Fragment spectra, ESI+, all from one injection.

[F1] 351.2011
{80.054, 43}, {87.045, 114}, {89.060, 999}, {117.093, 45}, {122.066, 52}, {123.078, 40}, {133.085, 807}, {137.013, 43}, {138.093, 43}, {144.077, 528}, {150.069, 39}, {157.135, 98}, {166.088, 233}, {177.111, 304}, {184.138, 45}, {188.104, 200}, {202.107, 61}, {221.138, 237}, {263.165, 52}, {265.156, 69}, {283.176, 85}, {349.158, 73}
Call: Ion formula probably C16H31O8+. RT = 2.4 min.
Peak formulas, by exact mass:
  89.060: C4H9O2+
  133.085: C6H13O3+
  177.111: C8H17O4+
  221.138: C10H21O5+

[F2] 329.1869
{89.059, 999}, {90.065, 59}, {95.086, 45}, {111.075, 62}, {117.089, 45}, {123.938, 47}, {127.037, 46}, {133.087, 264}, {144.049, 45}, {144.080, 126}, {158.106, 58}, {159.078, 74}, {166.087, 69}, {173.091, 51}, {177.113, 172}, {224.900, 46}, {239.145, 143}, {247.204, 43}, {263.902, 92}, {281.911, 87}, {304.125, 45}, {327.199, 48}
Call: Small ions: 144.080 C10H10N+, 89.059 C4H9O2+. Commonly read as 89.059 (polyethylene glycol unit), though other structures fit. No formula scored well. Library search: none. RT = 2.2 min

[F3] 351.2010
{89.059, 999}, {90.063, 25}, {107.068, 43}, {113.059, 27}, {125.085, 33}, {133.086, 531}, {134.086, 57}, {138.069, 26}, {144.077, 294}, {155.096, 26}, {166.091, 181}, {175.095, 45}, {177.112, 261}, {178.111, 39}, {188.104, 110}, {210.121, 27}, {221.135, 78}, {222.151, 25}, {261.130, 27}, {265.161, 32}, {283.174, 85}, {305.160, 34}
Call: Small ions: 133.086 C6H13O3+, 89.059 C4H9O2+. Commonly read as 133.086 (polyethylene glycol unit), 89.059 (polyethylene glycol unit), though other structures fit. Formula candidates: C16H31O8+, score 0.44. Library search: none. RT = 2.4 min

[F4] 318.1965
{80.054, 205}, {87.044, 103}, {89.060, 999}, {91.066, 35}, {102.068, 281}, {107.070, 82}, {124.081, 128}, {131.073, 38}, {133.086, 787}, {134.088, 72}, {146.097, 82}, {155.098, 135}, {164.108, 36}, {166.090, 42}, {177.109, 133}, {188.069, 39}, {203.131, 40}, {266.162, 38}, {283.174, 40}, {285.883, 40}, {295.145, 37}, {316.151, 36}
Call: Small ions: 107.070 C4H11O3+, 89.060 C4H9O2+, 87.044 C4H7O2+. Commonly read as 89.060 (polyethylene glycol unit), though other structures fit. No formula scored well. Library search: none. RT = 2.2 min

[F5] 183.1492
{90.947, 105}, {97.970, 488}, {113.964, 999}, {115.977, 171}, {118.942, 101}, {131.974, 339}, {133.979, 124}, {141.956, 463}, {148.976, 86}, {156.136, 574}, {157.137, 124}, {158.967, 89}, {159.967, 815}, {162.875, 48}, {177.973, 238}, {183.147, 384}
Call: Reads as inorganic or metal-containing ion. This scan alone may not settle the call. RT = 2.3 min

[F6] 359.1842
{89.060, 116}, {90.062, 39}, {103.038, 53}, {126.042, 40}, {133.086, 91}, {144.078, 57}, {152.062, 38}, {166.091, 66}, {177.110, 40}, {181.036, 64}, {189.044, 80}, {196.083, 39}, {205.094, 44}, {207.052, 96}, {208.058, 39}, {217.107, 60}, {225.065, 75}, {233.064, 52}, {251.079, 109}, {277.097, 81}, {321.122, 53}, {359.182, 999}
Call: Small ions: 133.086 C6H13O3+, 103.038 C4H7O3+, 89.060 C4H9O2+. Commonly read as 133.086 (polyethylene glycol unit), 89.060 (polyethylene glycol unit), though other structures fit. No formula scored well. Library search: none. RT = 2.3 min

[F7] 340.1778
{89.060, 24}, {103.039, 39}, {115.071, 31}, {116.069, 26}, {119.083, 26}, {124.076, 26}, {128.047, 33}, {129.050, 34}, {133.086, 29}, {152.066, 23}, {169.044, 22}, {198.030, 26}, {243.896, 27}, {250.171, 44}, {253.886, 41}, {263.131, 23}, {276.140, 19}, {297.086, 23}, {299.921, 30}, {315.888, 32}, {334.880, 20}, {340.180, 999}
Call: Small ions: 133.086 C6H13O3+, 124.076 C7H10NO+, 89.060 C4H9O2+. Commonly read as 133.086 (polyethylene glycol unit), 89.060 (polyethylene glycol unit), though other structures fit. No formula scored well. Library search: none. RT = 2.2 min

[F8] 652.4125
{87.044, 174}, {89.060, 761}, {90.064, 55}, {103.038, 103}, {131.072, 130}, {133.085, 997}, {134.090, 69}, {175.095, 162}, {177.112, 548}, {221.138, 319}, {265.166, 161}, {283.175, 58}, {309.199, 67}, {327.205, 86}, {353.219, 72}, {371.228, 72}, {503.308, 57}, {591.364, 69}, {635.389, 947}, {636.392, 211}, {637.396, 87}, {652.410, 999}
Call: Likely HO-PEG14-OH, OCCOCCOCCOCCOCCOCCOCCOCCOCCOCCOCCOCCOCCOCCO (C28H58O15, [M+NH4]+). RT = 2.3 min.
Structure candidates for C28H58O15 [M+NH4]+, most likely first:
  0.84 HO-PEG14-OH, OCCOCCOCCOCCOCCOCCOCCOCCOCCOCCOCCOCCOCCOCCO
  0.16 not listed
Peak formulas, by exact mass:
  87.044: C4H7O2+
  89.060: C4H9O2+
  103.038: C4H7O3+
  133.085: C6H13O3+
  175.095: C8H15O4+
  177.112: C8H17O4+
  221.138: C10H21O5+
  265.166: C15H23NO3+•
  283.175: C12H27O7+
  652.410: C28H62NO15+ precursor

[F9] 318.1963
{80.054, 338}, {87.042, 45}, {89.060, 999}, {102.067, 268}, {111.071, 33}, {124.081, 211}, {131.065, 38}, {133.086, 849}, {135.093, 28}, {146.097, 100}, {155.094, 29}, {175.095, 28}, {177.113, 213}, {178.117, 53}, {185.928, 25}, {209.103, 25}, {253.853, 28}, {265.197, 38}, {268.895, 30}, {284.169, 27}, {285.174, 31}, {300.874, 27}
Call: Small ions: 89.060 C4H9O2+. Commonly read as 89.060 (polyethylene glycol unit), though other structures fit. No formula scored well. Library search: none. RT = 2.3 min

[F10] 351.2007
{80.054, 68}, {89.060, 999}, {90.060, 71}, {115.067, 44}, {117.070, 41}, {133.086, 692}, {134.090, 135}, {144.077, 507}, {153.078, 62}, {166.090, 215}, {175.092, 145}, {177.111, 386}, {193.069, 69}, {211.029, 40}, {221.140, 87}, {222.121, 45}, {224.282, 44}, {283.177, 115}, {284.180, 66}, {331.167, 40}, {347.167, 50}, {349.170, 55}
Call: Ion formula probably C16H31O8+. This scan alone may not settle the call. RT = 2.3 min.
Peak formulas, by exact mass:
  89.060: C4H9O2+
  117.070: C9H9+
  133.086: C6H13O3+
  177.111: C8H17O4+

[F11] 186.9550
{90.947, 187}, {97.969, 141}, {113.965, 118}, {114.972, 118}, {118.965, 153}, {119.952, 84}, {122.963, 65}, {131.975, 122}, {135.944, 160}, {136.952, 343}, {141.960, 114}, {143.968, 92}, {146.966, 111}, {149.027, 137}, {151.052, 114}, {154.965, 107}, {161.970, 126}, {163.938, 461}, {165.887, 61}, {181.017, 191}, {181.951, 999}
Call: Reads as inorganic or metal-containing ion. RT = 2.0 min

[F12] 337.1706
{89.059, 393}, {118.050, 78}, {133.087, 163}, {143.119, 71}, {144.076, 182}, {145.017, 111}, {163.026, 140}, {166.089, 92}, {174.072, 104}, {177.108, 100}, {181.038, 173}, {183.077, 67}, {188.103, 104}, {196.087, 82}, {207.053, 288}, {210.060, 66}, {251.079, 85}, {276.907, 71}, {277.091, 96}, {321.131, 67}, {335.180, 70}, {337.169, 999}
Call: Small ions: 144.076 C5H10N3O2+, 118.050 C4H8NO3+. No formula scored well. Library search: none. RT = 2.3 min

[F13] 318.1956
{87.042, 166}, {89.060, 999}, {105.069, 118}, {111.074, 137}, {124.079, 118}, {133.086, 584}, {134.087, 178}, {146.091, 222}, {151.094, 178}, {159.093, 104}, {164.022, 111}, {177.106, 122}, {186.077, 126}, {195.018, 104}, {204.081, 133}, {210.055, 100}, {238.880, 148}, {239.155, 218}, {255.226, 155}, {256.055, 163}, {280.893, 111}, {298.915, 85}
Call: Small ions: 105.069 C8H9+. No formula scored well. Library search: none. RT = 2.2 min

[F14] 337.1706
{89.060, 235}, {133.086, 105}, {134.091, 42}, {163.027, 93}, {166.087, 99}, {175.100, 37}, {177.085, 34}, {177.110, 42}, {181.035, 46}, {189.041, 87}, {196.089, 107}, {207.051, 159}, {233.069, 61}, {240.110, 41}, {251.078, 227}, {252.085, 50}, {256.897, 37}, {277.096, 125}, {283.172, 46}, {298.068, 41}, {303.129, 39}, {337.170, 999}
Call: Small ions: 133.086 C6H13O3+, 89.060 C4H9O2+. Commonly read as 133.086 (polyethylene glycol unit), 89.060 (polyethylene glycol unit), though other structures fit. No formula scored well. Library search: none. RT = 2.3 min

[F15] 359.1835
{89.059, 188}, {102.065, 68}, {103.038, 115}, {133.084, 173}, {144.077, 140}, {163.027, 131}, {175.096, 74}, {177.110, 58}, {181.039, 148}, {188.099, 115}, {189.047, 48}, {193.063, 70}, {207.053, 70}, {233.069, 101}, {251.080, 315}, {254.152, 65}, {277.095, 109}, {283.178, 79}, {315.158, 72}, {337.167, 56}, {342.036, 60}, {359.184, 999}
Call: Small ions: 144.077 C5H10N3O2+, 103.038 C4H7O3+, 89.059 C4H9O2+. Commonly read as 89.059 (polyethylene glycol unit), though other structures fit. No formula scored well. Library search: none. RT = 2.4 min

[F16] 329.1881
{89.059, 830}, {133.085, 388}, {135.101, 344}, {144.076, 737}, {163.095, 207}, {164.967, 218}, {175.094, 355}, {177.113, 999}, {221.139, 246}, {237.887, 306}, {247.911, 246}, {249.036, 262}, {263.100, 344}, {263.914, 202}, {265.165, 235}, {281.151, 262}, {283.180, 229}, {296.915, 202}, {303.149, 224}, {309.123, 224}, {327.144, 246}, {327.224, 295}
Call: Small ions: 135.101 C6H15O3+, 133.085 C6H13O3+, 89.059 C4H9O2+. Commonly read as 133.085 (polyethylene glycol unit), 89.059 (polyethylene glycol unit), though other structures fit. No formula scored well. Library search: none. RT = 2.2 min

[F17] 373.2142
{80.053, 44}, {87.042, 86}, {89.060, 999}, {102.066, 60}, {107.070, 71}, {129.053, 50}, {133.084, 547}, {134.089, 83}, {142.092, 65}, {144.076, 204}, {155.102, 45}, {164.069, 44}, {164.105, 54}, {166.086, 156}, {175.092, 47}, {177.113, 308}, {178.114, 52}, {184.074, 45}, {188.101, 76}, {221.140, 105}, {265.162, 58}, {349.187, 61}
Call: Probably not a sample metabolite as such: magnesium adduct ion, MgC11H33N4O8+. RT = 2.4 min

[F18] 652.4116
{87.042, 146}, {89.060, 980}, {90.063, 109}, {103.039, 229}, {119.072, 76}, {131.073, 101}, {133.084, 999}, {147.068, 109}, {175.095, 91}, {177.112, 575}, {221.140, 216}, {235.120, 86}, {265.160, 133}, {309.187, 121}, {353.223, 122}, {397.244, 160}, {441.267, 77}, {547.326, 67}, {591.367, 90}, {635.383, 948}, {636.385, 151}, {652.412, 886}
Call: Composition C28H62NO15+; not identified further. RT = 2.3 min.
Peak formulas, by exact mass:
  89.060: C4H9O2+
  103.039: C4H7O3+
  175.095: C8H15O4+
  177.112: C8H17O4+
  221.140: C13H19NO2+•
  635.383: C28H59O15+
  652.412: C28H62NO15+ precursor

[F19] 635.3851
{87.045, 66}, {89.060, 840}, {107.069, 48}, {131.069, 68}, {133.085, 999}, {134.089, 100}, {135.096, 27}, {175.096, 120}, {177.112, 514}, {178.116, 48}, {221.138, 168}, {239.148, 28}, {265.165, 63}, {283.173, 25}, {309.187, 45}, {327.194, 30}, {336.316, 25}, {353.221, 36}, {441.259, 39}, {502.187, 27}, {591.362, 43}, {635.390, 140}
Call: [M+H]+ of C28H58O15; best candidate, uncertain: HO-PEG14-OH, OCCOCCOCCOCCOCCOCCOCCOCCOCCOCCOCCOCCOCCOCCO. Class: Organooxygen compounds. RT = 2.3 min.
Structure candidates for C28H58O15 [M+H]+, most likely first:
  0.67 HO-PEG14-OH, OCCOCCOCCOCCOCCOCCOCCOCCOCCOCCOCCOCCOCCOCCO
  0.33 not listed
Peak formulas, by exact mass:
  89.060: C4H9O2+
  107.069: C4H11O3+
  131.069: C6H11O3+
  133.085: C6H13O3+
  175.096: C8H15O4+
  177.112: C8H17O4+
  221.138: C10H21O5+
  265.165: C12H25O6+
  635.390: C28H59O15+ precursor

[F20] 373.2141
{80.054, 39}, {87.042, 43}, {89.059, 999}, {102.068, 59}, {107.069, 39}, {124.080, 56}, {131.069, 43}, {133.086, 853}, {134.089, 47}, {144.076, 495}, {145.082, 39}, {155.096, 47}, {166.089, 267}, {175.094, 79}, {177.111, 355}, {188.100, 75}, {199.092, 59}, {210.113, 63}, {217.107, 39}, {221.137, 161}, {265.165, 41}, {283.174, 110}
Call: Probably not a sample metabolite as such: magnesium adduct ion, MgC11H33N4O8+. RT = 2.4 min

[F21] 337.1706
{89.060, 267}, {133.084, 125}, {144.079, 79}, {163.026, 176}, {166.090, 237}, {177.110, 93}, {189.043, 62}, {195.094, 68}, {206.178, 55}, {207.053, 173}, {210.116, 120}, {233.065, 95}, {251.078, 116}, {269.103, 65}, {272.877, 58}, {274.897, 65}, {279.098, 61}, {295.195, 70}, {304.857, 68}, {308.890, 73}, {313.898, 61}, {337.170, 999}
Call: Small ions: 89.060 C4H9O2+. Commonly read as 89.060 (polyethylene glycol unit), though other structures fit. No formula scored well. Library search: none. RT = 2.2 min

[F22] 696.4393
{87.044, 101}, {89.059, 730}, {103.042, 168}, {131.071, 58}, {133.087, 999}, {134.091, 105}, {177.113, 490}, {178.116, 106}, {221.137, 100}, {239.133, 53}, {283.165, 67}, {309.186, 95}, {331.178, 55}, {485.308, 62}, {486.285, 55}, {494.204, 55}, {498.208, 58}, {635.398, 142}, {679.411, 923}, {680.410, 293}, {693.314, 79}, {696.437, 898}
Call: Neutral losses: NH3 to 679.411. Small ions: 89.059 C4H9O2+, 87.044 C4H7O2+. Commonly read as 89.059 (polyethylene glycol unit), though other structures fit. No formula scored well. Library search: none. RT = 2.4 min

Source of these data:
Organism or sample type: Homo sapiens
MS platform: maXis
Material: feces (swab extract)
Extract: 90% ethanol-water
Title: AMG Veg 500 09222016
Tags: fecal, American Gut, plant eaters
Repository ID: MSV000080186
